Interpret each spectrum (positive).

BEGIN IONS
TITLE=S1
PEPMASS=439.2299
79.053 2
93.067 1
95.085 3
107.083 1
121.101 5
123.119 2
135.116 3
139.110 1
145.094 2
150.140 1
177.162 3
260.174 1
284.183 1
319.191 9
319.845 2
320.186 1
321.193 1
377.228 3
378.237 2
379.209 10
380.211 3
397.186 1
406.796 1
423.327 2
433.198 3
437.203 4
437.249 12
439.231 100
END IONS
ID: Ion C21H36NaO8+, likely [M+Na]+ of C21H36O8; structure open. Class: Carboxylic acids and derivatives. Confidence 0.93. RT 342 s.

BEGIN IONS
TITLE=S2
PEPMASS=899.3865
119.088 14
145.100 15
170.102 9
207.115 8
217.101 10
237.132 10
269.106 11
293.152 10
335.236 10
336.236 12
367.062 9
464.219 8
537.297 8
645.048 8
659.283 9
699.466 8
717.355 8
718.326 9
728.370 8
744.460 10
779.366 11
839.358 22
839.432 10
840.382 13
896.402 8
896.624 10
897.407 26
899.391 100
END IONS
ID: Ion formula probably C41H64NaO20+. This scan alone may not settle the call. RT 342 s.

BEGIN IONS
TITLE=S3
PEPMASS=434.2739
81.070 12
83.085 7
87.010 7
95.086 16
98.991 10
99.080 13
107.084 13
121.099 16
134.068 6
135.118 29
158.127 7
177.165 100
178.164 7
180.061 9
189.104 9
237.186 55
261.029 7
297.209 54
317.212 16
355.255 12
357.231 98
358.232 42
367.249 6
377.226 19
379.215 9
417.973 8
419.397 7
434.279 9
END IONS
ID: Composition C21H40NO8+; not identified further. This scan alone may not settle the call. RT 343 s.

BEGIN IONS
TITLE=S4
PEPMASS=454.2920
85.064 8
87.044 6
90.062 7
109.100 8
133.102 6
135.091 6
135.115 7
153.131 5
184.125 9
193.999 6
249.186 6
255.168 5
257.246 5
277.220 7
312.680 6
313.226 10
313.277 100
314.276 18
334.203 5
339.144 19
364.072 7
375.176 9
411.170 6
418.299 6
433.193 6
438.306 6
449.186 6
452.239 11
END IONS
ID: Composition C21H45NO7P+; not identified further. RT 343 s.

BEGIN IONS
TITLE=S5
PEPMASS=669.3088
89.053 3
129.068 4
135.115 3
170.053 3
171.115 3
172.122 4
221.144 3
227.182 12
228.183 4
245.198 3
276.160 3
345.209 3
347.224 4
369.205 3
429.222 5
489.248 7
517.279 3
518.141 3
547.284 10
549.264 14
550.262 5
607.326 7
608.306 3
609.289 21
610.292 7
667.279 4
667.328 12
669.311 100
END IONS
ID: Ion formula probably C31H50NaO14+. RT 344 s.

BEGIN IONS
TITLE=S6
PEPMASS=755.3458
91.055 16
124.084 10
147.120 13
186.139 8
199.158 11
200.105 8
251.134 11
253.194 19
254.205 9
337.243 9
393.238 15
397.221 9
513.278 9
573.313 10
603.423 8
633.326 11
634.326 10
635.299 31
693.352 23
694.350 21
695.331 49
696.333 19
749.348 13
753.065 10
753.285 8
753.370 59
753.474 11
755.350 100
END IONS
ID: Ion formula probably C35H56NaO16+. Another ion of the same compound would help confirm this. RT 345 s.

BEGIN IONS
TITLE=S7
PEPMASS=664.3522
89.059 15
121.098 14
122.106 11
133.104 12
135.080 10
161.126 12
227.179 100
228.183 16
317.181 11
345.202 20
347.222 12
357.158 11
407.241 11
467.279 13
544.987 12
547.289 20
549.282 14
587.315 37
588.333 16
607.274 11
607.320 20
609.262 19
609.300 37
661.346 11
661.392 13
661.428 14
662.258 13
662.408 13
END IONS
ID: Ion formula probably C39H46N5O5+. This scan alone may not settle the call. Confidence 0.70. RT 346 s.

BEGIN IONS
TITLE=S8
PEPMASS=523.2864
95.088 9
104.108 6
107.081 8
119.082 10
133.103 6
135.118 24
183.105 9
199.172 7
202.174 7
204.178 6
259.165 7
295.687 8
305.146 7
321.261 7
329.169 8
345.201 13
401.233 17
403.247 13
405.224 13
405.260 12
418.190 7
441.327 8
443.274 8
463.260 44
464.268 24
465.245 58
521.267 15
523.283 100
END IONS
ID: Ion formula probably C26H44NaO9+. This scan alone may not settle the call. RT 347 s.

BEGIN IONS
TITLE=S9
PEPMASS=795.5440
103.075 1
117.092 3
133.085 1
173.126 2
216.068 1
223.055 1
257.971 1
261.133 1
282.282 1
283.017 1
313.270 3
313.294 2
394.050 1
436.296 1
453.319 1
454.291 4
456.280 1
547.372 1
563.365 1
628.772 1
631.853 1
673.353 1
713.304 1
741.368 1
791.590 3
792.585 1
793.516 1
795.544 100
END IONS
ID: Ion formula probably C39H80NaO14+. Another ion of the same compound would help confirm this. RT 348 s.

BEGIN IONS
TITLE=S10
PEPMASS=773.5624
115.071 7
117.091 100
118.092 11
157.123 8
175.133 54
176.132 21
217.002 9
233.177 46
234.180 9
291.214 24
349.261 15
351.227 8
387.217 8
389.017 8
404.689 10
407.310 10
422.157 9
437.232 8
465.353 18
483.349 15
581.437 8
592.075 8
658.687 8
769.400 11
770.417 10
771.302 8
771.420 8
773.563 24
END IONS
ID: Assigned ions: 175.133 C9H19O3+, 117.091 C6H13O2+. Ion C39H81O14+, likely [M+H]+ of C39H80O14; structure open. Confidence 0.74. RT 348 s.
Candidates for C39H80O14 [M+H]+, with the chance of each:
- 0.39 CC(O)COC(C)COC(C)COC(C)COC(C)COC(C)COC(C)COC(C)COC(C)COC(C)COC(C)COC(C)COC(C)CO
- 0.61 not listed

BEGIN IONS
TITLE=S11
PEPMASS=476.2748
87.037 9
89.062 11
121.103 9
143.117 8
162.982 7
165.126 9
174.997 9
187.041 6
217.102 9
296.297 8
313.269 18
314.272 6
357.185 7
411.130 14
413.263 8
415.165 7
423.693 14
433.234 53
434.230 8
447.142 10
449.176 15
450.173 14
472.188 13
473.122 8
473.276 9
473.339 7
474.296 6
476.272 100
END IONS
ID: Fragments: 434.230 C18H38NNaO7P+, 433.234 C19H39NaO7P+, 413.263 C19H42O7P+, 165.126 C11H17O+. A weak lead: LPE 16:0, C21H44NO7P, [M+Na]+. RT 349 s.

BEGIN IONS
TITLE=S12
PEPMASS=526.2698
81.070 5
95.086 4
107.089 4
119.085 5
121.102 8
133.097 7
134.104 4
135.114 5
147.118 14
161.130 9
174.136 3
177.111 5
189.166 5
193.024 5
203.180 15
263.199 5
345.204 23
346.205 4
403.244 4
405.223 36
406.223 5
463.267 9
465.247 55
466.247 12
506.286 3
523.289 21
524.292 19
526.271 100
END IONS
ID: Precursor loses C2H4O2 to 466.247. By mass alone: 147.118 C11H15+, 121.102 C9H13+, 119.085 C9H11+, 95.086 C7H11+, 81.070 C6H9+. RT 350 s.

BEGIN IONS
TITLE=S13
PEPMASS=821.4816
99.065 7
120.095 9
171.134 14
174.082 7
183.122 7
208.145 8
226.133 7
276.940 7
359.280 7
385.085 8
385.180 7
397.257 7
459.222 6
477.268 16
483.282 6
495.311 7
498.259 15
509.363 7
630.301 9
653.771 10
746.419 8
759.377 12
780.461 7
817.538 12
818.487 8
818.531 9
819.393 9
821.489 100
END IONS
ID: Ion formula probably C39H74NaO16+. Another ion of the same compound would help confirm this. RT 350 s.

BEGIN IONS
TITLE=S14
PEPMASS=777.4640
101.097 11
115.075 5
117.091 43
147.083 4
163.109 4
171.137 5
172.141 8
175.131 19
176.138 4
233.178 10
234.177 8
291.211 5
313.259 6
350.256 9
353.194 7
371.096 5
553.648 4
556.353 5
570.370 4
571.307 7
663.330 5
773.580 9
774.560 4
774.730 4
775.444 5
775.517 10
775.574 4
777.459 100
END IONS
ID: Ion formula probably C37H70NaO15+. Another ion of the same compound would help confirm this. Confidence 0.67. RT 351 s.

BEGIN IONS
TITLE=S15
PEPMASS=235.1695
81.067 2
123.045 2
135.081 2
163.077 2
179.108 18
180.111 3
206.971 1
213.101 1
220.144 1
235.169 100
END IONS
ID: Composition C15H23O2+; not identified further. This scan alone may not settle the call. RT 354 s.

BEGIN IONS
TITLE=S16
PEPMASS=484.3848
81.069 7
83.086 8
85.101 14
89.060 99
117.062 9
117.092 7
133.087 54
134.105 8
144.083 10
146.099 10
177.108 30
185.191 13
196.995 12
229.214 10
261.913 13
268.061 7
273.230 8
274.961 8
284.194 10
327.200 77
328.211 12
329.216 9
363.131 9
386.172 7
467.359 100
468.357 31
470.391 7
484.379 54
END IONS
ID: Precursor loses NH3 to 467.359. By mass alone: 89.060 C4H9O2+, 85.101 C6H13+, 83.086 C6H11+, 81.069 C6H9+. RT 354 s.

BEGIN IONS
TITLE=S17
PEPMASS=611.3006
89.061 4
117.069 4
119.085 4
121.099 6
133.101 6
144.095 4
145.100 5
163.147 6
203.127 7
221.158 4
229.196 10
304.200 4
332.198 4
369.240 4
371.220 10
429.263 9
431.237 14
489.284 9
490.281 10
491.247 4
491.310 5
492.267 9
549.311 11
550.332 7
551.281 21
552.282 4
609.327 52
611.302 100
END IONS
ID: Ion formula probably C29H48NaO12+. This scan alone may not settle the call. Confidence 0.75. RT 355 s.

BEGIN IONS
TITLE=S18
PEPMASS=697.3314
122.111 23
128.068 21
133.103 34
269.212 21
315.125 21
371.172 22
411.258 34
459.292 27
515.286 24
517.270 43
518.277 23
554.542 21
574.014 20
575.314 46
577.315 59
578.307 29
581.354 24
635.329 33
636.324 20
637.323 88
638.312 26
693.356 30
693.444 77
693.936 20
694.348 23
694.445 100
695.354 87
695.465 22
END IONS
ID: Precursor loses C6H12O6 to 517.270. RT 355 s.

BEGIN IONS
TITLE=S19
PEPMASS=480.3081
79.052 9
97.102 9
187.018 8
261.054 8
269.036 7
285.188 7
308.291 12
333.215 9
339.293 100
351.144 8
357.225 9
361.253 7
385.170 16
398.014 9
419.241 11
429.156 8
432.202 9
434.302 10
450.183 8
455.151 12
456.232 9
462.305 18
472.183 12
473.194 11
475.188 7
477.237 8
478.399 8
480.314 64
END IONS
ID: Formula candidates: C25H42N3O6+, score 0.09. Precursor loses CH2O2 to 434.302. RT 358 s.

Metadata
Species: Homo sapiens
Mass spectrometer: maXis
Study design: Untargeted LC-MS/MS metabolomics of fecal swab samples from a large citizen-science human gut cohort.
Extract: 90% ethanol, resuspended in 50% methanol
Clinical group: unhealthy (not otherwise specified)
Material: feces
Project: AmericanGut3K dataset
